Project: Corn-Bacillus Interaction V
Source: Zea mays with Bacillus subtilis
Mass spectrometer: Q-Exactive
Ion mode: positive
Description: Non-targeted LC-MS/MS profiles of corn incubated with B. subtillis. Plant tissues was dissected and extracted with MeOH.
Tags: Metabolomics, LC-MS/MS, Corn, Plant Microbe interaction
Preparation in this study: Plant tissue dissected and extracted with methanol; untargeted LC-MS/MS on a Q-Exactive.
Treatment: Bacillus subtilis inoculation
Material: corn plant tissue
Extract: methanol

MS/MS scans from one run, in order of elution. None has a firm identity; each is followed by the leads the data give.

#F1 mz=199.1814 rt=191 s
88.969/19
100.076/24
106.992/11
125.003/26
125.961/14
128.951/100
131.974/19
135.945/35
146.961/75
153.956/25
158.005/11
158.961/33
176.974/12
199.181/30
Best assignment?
Tentative composition C11H23N2O+. This spectrum alone may not be enough to confirm it. Much of the strong signal is not assigned to this ion.

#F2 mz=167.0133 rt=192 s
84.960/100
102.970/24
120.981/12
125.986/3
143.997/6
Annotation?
Reads as inorganic or metal-containing ion. (p = 0.80)

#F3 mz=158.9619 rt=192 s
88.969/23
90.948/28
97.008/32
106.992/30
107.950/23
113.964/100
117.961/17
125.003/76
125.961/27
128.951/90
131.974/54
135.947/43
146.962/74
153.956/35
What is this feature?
Reads as inorganic or metal-containing ion. (p = 0.80)

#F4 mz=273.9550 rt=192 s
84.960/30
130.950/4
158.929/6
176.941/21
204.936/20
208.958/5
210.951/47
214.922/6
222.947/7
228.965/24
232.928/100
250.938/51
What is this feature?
Reads as inorganic or metal-containing ion. (p = 0.80)

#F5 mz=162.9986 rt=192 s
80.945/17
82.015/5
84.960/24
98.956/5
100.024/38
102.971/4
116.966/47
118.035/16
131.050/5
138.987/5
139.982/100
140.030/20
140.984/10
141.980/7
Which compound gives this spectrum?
Reads as inorganic or metal-containing ion. (p = 0.80)

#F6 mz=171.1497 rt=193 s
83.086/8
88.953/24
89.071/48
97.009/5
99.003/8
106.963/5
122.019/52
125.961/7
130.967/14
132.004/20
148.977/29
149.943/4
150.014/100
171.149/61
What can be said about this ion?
Tentative composition C9H19N2O+. This spectrum alone may not be enough to confirm it. Much of the strong signal is not assigned to this ion.

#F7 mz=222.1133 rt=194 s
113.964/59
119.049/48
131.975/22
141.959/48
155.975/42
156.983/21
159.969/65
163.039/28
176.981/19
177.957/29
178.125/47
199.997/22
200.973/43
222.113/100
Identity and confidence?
The ion is C12H16NO3+. This scan alone may not settle the call. Much of the strong signal is not assigned to this ion.

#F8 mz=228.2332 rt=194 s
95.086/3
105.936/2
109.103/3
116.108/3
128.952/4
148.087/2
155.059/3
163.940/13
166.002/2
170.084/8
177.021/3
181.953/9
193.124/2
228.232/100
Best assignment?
Reads as inorganic or metal-containing ion. (p = 0.80)

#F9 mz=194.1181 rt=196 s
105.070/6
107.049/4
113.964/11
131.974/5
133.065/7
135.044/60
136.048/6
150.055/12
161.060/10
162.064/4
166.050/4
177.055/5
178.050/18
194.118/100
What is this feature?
Likely formula C11H15NO2 ([M+H]+, ion C11H16NO2+). (p = 0.72).
Fragment ions: 194.118 = C11H16NO2+ (precursor) | 150.055 = C8H8NO2+ loss of C3H8 | 135.044 = C8H7O2+ loss of C3H9N | 133.065 = C9H9O+ loss of C2H7NO | 107.049 = C7H7O+ loss of C4H9NO | 105.070 = C8H9+ loss of C3H7NO2

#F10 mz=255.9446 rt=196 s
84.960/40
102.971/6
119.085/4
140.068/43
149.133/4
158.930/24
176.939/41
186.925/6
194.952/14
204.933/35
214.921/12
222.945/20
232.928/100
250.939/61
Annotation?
Reads as inorganic or metal-containing ion. (p = 0.80)

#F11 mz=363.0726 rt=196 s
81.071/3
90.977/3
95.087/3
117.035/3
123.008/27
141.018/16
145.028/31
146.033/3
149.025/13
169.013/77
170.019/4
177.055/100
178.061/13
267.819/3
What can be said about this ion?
Likely formula C17H14O9 ([M+H]+, ion C17H15O9+). (p = 0.81).
Fragment ions: 177.055 = C10H9O3+ | 169.013 = C7H5O5+ | 145.028 = C9H5O2+ | 141.018 = C6H5O4+

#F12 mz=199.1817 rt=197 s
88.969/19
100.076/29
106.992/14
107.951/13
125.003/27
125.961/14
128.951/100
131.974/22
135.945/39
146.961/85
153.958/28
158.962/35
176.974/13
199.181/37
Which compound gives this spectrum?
Tentative composition C11H23N2O+. This spectrum alone may not be enough to confirm it. Much of the strong signal is not assigned to this ion.

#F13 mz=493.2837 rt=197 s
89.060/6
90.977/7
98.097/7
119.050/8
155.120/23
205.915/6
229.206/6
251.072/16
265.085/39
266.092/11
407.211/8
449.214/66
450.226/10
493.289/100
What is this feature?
By mass alone: 98.097 C6H12N+, 89.060 C4H9O2+. Formula: undetermined. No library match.

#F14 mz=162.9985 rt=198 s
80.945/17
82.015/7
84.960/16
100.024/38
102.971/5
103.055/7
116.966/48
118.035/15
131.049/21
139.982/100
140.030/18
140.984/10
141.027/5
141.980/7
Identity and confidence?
Reads as inorganic or metal-containing ion. (p = 0.80)

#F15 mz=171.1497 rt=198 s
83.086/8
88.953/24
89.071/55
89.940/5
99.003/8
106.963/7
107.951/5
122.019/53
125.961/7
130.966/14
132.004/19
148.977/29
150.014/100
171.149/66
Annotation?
Tentative composition C9H19N2O+. This spectrum alone may not be enough to confirm it. Much of the strong signal is not assigned to this ion.

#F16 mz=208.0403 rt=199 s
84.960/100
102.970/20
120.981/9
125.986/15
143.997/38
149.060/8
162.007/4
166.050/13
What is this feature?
Probably not a sample metabolite as such: calcium adduct ion, CaC7H10N3O2+. (p = 0.80)

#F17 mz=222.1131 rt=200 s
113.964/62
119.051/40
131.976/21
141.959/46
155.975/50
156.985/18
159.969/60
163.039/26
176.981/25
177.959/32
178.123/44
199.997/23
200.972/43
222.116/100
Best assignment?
Losses from the precursor: CO2 to 178.123, C3H9N to 163.039. Formula: undetermined. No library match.

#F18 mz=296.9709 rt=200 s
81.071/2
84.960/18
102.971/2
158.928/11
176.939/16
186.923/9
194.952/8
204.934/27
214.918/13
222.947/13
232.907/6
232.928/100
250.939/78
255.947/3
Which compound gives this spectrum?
Reads as inorganic or metal-containing ion. (p = 0.80)

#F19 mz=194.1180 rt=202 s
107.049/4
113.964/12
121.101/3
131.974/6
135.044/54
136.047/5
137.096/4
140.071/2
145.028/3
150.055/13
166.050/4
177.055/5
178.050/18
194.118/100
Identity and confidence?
Likely formula C11H15NO2 ([M+H]+, ion C11H16NO2+). (p = 0.73).
Fragment ions: 194.118 = C11H16NO2+ (precursor) | 150.055 = C8H8NO2+ loss of C3H8 | 137.096 = C9H13O+ loss of C2H3NO | 135.044 = C8H7O2+ loss of C3H9N | 121.101 = C9H13+ loss of C2H3NO2 | 107.049 = C7H7O+ loss of C4H9NO

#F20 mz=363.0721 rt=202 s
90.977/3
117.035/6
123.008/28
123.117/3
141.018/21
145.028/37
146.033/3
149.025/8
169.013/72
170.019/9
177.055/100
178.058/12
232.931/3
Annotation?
Likely formula C17H14O9 ([M+H]+, ion C17H15O9+). (p = 0.81).
Fragment ions: 177.055 = C10H9O3+ | 169.013 = C7H5O5+ | 145.028 = C9H5O2+ | 141.018 = C6H5O4+

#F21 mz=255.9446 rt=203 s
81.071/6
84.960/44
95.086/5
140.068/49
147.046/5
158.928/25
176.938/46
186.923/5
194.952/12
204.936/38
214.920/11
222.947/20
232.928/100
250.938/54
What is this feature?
Reads as inorganic or metal-containing ion. (p = 0.80)

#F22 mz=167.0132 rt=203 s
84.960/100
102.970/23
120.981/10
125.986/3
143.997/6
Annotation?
Reads as inorganic or metal-containing ion. (p = 0.80)

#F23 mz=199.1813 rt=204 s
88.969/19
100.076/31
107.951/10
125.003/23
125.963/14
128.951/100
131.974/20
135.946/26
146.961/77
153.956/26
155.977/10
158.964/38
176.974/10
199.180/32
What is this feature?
Tentative composition C11H23N2O+. This spectrum alone may not be enough to confirm it. Much of the strong signal is not assigned to this ion.

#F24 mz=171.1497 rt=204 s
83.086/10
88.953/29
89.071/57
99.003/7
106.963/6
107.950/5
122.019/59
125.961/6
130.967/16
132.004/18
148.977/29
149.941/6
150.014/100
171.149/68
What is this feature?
Tentative composition C9H19N2O+. This spectrum alone may not be enough to confirm it. Much of the strong signal is not assigned to this ion.

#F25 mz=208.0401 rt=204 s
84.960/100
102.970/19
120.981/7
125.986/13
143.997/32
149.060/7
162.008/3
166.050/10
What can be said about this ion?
Probably not a sample metabolite as such: calcium adduct ion, CaC7H10N3O2+. (p = 0.80)

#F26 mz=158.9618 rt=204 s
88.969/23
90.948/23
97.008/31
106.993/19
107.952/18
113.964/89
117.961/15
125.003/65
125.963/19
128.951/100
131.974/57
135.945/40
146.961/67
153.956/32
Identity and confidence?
Reads as inorganic or metal-containing ion. (p = 0.80)

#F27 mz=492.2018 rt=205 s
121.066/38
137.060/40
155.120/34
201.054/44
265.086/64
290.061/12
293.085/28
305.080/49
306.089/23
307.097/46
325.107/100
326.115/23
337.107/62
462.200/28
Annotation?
[M+H]+ of C28H29NO7; best candidate, uncertain: COc1cc(C2Oc3c(OC)cc(C=CC(=O)NCCc4ccc(O)cc4)cc3C2CO)ccc1O. This scan alone may not settle the call. (p = 0.50).
Candidates for C28H29NO7 [M+H]+, with the chance of each: COc1cc(C2Oc3c(OC)cc(C=CC(=O)NCCc4ccc(O)cc4)cc3C2CO)ccc1O (0.50) | other (0.50)
Fragment ions: 337.107 = C20H17O5+ | 326.115 = C19H18O5+• | 325.107 = C19H17O5+ | 307.097 = C19H15O4+ | 306.089 = C19H14O4+• | 305.080 = C19H13O4+ | 265.086 = C17H13O3+ | 201.054 = C12H9O3+ | 137.060 = C8H9O2+

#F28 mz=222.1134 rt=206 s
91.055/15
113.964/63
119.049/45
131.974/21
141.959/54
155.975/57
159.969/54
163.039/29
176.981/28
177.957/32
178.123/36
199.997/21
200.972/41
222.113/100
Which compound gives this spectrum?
The ion is C12H16NO3+. This scan alone may not settle the call. Much of the strong signal is not assigned to this ion.

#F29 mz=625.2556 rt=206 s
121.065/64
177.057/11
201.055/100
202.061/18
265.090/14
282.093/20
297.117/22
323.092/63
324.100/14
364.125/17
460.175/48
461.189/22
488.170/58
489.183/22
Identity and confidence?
[M+H]+ of C36H36N2O8; a weak lead is Cannabisin D, COc1cc(C2c3cc(O)c(OC)cc3C=C(C(=O)NCCc3ccc(O)cc3)C2C(=O)NCCc2ccc(O)cc2)ccc1O or something close to it. (p = 0.51).
Candidates for C36H36N2O8 [M+H]+, with the chance of each: Cannabisin D, COc1cc(C2c3cc(O)c(OC)cc3C=C(C(=O)NCCc3ccc(O)cc3)C2C(=O)NCCc2ccc(O)cc2)ccc1O (0.32) | COc1cc(C2c3cc(O)c(OC)cc3C(=CC(=O)NCCc3ccc(O)cc3)C2C(=O)NCCc2ccc(O)cc2)ccc1O (0.08) | Grossamide or its isomer, COc1cc(C2Oc3c(OC)cc(C=CC(=O)NCCc4ccc(O)cc4)cc3C2C(=O)NCCc2ccc(O)cc2)ccc1O (0.06) | Heliotropamide, COc1cc(C=C2C(=O)N(CCc3ccc(O)cc3)C(c3ccc(O)c(OC)c3)C2C(=O)NCCc2ccc(O)cc2)ccc1O (0.03) | COc1cc(C=C(C(=O)NCCc2ccc(O)cc2)C(=Cc2ccc(O)c(OC)c2)C(=O)NCCc2ccc(O)cc2)ccc1O (0.03) | other (0.48)
Fragment ions: 489.183 = C31H25N2O4+ | 488.170 = C28H26NO7+ | 460.175 = C27H26NO6+ | 364.125 = C17H20N2O7+• | 324.100 = C19H16O5+• | 323.092 = C19H15O5+ | 297.117 = C21H15NO+• | 282.093 = C20H12NO+ | 265.090 = C20H11N+• | 201.055 = C12H9O3+ | 177.057 = C13H7N+• | 121.065 = C8H9O+
